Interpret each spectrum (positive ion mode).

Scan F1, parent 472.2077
strong (>30%): 317.113 [C16H17N2O5+] 299.102 [C16H15N2O4+]
medium (5-30%): 318.117 300.105 138.090 [C8H12NO+] 281.091 [C16H13N2O3+] 335.121 [C16H19N2O6+]
weak (<5%): 124.073 182.081 301.108 319.113 282.092 164.073
Which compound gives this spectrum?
Best ion formula, uncertain: C24H30N3O7+. Observed at 3.2 min.

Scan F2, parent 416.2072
strong (>30%): 165.055 [C9H9O3+] 207.065 [C11H11O4+] 357.133 [C20H21O6+ loss of C3H9N] 251.091 [C13H15O5+]
medium (5-30%): 107.049 [C7H7O+] 121.028 [C7H5O2+] 211.075 [C14H11O2+] 358.139 271.095 [C16H15O4+] 166.060 208.069 239.071 [C15H11O3+] 252.095 416.209 [C23H30NO6+ (precursor)]
Identity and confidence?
Best ion formula, uncertain: C23H30NO6+. Observed at 3.6 min.

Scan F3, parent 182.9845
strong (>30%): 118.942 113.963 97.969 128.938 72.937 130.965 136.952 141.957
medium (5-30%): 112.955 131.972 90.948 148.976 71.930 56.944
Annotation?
Likely inorganic or metal-containing ion. Observed at 12.4 min.

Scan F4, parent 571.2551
strong (>30%): 317.113 [C16H17N2O5+]
medium (5-30%): 130.064 [C9H8N+] 299.104 318.116
weak (<5%): 319.126 300.104 131.068 510.288 442.198 305.115 353.182
Identity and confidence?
Likely formula C32H34N4O6 ([M+H]+, ion C32H35N4O6+). Observed at 4.2 min.

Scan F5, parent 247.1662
strong (>30%): 124.086 [C6H10N3+]
medium (5-30%): 148.086 [C8H10N3+ loss of C4H9N3] 165.114 [C8H13N4+ loss of C4H6N2] 107.060 [C6H7N2+] 125.092
weak (<5%): 83.060 189.110 149.088
Annotation?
Best ion formula, uncertain: C12H19N6+. Observed at 12.2 min.

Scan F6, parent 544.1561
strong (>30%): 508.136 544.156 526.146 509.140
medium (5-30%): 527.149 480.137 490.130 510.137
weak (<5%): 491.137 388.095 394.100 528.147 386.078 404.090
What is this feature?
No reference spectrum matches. Candidate ion formulas, none certain: C25H26N3O11+ 0.38. Precursor loses H2O to 526.146, 2 H2O to 508.136, CH2O2 + H2O to 480.137. Observed at 3.1 min.

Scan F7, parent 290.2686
strong (>30%): 242.248 [C15H32NO+ loss of CH4O2]
medium (5-30%): 290.267 [C16H36NO3+ (precursor)] 243.251 88.075 [C4H10NO+] 118.084
What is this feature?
Likely formula C16H35NO3 ([M+H]+, ion C16H36NO3+). Observed at 5.4 min.
Candidates for C16H35NO3 [M+H]+, with the chance of each: N,N-bis(2-hydroxyethyl)dodecan-1-amine oxide, CCCCCCCCCCCC[N+]([O-])(CCO)CCO (0.46); something else (0.54)

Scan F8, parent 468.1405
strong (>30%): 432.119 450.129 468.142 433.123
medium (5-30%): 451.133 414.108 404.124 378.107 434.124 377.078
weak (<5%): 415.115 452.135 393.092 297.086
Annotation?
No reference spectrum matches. Candidate ion formulas, none certain: C23H22N3O8+ 0.79. If right, neutral C23H21N3O8, [M+H]+. Assuming C23H22N3O8+: fragment formulas: 450.129 C23H20N3O7+, 432.119 C23H18N3O6+, 414.108 C23H16N3O5+, 404.124 C22H18N3O5+, 378.107 C20H16N3O5+, 377.078 C20H13N2O6+, 297.086 C16H13N2O4+. Precursor loses H2O to 450.129, 2 H2O to 432.119, 3 H2O to 414.108. Observed at 3.5 min.

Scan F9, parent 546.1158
strong (>30%): 510.094 [C27H16N3O8+ loss of 2 H2O] 528.104 [C27H18N3O9+ loss of H2O] 511.097 546.114 [C27H20N3O10+ (precursor)] 492.082 [C27H14N3O7+ loss of 3 H2O]
medium (5-30%): 529.105 493.084 331.067 482.101 [C26H16N3O7+ loss of CH2O2 + H2O] 530.112
weak (<5%): 349.080 [C19H13N2O5+] 464.094 [C24H18NO9+ loss of C3H2N2O] 436.098 438.072
Best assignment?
Likely formula C27H19N3O10 ([M+H]+, ion C27H20N3O10+). Observed at 5.0 min.
Candidates for C27H19N3O10 [M+H]+, with the chance of each: O=C(O)c1cc(N=C2C=C(Nc3ccc(O)c(C(=O)O)c3)C(=Nc3ccc(O)c(C(=O)O)c3)C=C2O)ccc1O (0.17); something else (0.83)

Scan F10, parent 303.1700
strong (>30%): 243.149 [C15H19N2O+ loss of C2H4O2]
medium (5-30%): 303.172 [C17H23N2O3+ (precursor)] 215.116 [C13H15N2O+ loss of C4H8O2] 244.153 230.141 228.125 166.086 [C9H12NO2+] 148.075 [C9H10NO+] 229.132 [C14H17N2O+ loss of C3H6O2] 214.108 226.121 [C15H16NO+ loss of C2H7NO2] 180.103 288.145 213.102 [C13H13N2O+ loss of C4H10O2]
What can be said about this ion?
[M+H]+ of C17H22N2O3; a weak lead is CCC1=C(C)C(=O)NC1=Cc1[nH]c(C)c(CCC(=O)O)c1C or something close to it. Likely class: Tetrapyrroles and derivatives. Observed at 4.8 min.
Candidates for C17H22N2O3 [M+H]+, with the chance of each: CCC1=C(C)C(=O)NC1=Cc1[nH]c(C)c(CCC(=O)O)c1C (0.20); CCC1=C(CC)C(=Cc2[nH]cc(CCC(=O)O)c2C)NC1=O (0.04); CCC1=C(C)C(=O)NC1=Cc1cc(C)c(CCCC(=O)O)[nH]1 (0.03); something else (0.73)

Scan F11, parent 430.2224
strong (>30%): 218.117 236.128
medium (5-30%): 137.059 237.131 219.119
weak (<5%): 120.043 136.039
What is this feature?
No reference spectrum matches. Candidate ion formulas, none certain: C21H36NO6S+ 0.18. Observed at 4.9 min.

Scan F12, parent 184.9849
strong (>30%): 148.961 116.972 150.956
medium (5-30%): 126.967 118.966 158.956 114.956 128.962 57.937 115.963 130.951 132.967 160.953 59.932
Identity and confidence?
Likely inorganic or metal-containing ion. Observed at 12.2 min.

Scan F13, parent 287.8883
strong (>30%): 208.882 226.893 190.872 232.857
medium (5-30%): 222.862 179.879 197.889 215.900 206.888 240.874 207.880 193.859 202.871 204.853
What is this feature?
Likely inorganic or metal-containing ion. Observed at 12.3 min.

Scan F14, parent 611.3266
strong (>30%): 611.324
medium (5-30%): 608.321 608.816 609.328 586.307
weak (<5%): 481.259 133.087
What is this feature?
Best ion formula, uncertain: C33H45N4O7+. The selected precursor is its M+2 isotope peak. Observed at 3.8 min.

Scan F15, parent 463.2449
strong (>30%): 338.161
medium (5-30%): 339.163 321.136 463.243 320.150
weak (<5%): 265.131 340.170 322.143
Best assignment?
Best ion formula, uncertain: C27H36NaO5+. Another ion of the same compound would help confirm this. Some main peaks are unassigned, so the spectrum may be mixed. Observed at 4.0 min.

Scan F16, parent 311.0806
strong (>30%): 156.077 [C6H10N3O2+ (piece *Nc1cc(OC)nc(OC)n1)] 108.044 [C6H6NO+] 156.010 [C6H6NO2S+ (piece *S(=O)(=O)c1ccc(N)cc1)]
medium (5-30%): 311.081 [C12H15N4O4S+ (precursor)] 154.060 [C6H8N3O2+ (piece *Nc1cc(OC)nc(OC)n1)] 92.050 [C6H6N+ (piece *c1ccc(N)cc1)] 245.103 [C12H13N4O2+ loss of H2O2S] 173.058 218.022 [C6H8N3O4S+ (piece *S(=O)(=O)Nc1cc(OC)nc(OC)n1)] 155.068 157.079 141.053 [C7H9O3+]
weak (<5%): 157.048 230.079
Best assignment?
[M+H]+ of C12H14N4O4S, probably Sulfadimethoxine, COc1cc(NS(=O)(=O)c2ccc(N)cc2)nc(OC)n1. Likely class: Benzene and substituted derivatives. Observed at 3.8 min.
Candidates for C12H14N4O4S [M+H]+, with the chance of each: Sulfadimethoxine, COc1cc(NS(=O)(=O)c2ccc(N)cc2)nc(OC)n1 (0.79); sulphamoprine, COc1cc(OC)nc(NS(=O)(=O)c2ccc(N)cc2)n1 (0.09); Sulfadoxine, COc1ncnc(NS(=O)(=O)c2ccc(N)cc2)c1OC (0.05); something else (0.07)

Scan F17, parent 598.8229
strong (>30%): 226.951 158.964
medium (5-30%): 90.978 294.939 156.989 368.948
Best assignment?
Likely inorganic or metal-containing ion. Observed at 11.9 min.

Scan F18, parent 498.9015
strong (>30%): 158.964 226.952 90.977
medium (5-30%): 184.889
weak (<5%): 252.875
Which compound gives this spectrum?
Reads as salt cluster ion (C7H3O10F6Na6+). Observed at 12.2 min.

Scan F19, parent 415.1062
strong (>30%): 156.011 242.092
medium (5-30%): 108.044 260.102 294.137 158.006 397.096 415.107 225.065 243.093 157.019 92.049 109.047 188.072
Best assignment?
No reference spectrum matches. Candidate ion formulas, none certain: C19H19N4O5S+ 0.34. Precursor loses H2O to 397.096. Observed at 3.9 min.

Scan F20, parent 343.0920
strong (>30%): 307.072 [C17H11N2O4+ loss of 2 H2O] 325.079 [C17H13N2O5+ loss of H2O]
medium (5-30%): 172.038 [C10H6NO2+] 148.038 [C8H6NO2+] 146.061 [C9H8NO+] 308.074 166.051 326.084 343.091 [C17H15N2O6+ (precursor)]
weak (<5%): 309.073 160.041 162.058 327.092
Best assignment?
Likely formula C17H14N2O6 ([M+H]+, ion C17H15N2O6+). Observed at 3.3 min.

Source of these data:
Sample origin: Homo sapiens
Mass spectrometer: impact
Treatment: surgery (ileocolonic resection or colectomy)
Clinical group: ulcerative colitis
Material: feces
Dataset: SEED Grants - IBD Fecal
Keywords: GNPS, IBD, Fecal, Metabolomics
